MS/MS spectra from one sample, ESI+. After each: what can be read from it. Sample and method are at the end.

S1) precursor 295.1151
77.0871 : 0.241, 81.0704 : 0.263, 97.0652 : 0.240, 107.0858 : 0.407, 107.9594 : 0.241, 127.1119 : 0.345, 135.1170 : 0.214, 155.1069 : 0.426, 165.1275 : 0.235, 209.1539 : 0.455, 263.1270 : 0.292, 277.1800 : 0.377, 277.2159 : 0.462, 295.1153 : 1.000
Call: Tentative composition C13H20NaO6+. The call may need more than this one scan. Estimated probability 0.75. Retention 8.2 min.
Peak formulas, by exact mass: 295.1153 = precursor; 165.1275 = C11H17O+; 155.1069 = C9H15O2+; 135.1170 = C10H15+; 127.1119 = C8H15O+; 107.0858 = C8H11+; 97.0652 = C6H9O+; 81.0704 = C6H9+
Chance of each structure for C13H20O6 [M+Na]+: CCC1CC(=O)OC(C)CC(=O)OC(C)CC(=O)O1: 0.11; CC1CCC(=O)OC(C)CC(=O)OC(C)CC(=O)O1 (in silico): 0.07; other: 0.82

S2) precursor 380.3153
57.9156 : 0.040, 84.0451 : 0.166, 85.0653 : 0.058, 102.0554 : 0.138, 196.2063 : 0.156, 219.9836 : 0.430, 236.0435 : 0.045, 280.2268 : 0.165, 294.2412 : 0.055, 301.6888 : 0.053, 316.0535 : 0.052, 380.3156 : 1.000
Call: Small ions: 102.0554 C4H8NO2+, 85.0653 C5H9O+. Retention 8.2 min.

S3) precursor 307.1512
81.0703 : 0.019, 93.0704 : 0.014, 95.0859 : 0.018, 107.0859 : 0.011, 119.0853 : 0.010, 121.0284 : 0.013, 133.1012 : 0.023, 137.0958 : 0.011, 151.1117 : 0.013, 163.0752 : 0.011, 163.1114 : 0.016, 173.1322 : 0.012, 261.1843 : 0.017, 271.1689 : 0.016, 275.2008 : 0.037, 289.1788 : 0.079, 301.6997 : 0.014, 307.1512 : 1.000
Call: Composition C15H24NaO5+; not identified further. Another ion of the same compound would help confirm this. Estimated probability 0.95. Retention 8.2 min.
Peak formulas, by exact mass: 307.1512 = precursor; 173.1322 = C13H17+; 163.1114 = C11H15O+; 163.0752 = C10H11O2+; 151.1117 = C10H15O+; 137.0958 = C9H13O+; 133.1012 = C10H13+; 121.0284 = C7H5O2+; 119.0853 = C9H11+; 107.0859 = C8H11+; 95.0859 = C7H11+; 93.0704 = C7H9+; 81.0703 = C6H9+

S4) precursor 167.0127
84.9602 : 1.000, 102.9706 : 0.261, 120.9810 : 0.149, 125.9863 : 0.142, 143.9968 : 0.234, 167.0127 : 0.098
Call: Likely inorganic or metal-containing ion. Estimated probability 0.80. Retention 8.2 min.

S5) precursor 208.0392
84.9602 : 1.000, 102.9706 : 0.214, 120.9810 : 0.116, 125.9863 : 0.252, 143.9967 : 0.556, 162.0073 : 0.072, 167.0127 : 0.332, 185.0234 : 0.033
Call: Reads as calcium adduct ion (CaC7H10N3O2+). Estimated probability 0.60. Retention 8.3 min.

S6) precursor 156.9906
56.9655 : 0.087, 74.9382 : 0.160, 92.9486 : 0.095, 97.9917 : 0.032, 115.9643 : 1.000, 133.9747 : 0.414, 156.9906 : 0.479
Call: Likely inorganic or metal-containing ion. Estimated probability 0.80. Retention 8.3 min.

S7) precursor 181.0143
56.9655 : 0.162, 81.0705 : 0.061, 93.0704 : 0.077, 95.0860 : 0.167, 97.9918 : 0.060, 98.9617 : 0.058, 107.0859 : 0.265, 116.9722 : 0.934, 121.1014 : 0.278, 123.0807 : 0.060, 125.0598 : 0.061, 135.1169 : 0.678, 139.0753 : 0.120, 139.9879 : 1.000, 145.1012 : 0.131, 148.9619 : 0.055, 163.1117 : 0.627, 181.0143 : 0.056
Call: Likely inorganic or metal-containing ion. This scan alone may not settle the call. Estimated probability 0.78. Retention 8.3 min.

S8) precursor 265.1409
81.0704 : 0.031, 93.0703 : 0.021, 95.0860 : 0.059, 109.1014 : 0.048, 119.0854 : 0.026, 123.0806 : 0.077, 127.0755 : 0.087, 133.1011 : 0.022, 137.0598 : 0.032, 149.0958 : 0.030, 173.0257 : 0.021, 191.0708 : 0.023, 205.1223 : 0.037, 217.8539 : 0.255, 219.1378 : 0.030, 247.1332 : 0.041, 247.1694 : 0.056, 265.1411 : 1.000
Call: C13H22NaO4+; most likely C13H22O4 as [M+Na]+. No structure assigned. Another ion of the same compound would help confirm this. Estimated probability 0.86. Retention 8.4 min.
Peak formulas, by exact mass: 265.1411 = precursor; 205.1223 = C13H17O2+; 149.0958 = C10H13O+; 137.0598 = C8H9O2+; 133.1011 = C10H13+; 127.0755 = C7H11O2+; 123.0806 = C8H11O+; 119.0854 = C9H11+; 109.1014 = C8H13+; 95.0860 = C7H11+; 93.0703 = C7H9+; 81.0704 = C6H9+

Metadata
Study organism: Synechococcus and Environmental
MS platform: Q-Exactive HF
Preparation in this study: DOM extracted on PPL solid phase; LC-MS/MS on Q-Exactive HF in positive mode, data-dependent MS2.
Method: Q-Exactive HF, positive mode, MS2
Dataset: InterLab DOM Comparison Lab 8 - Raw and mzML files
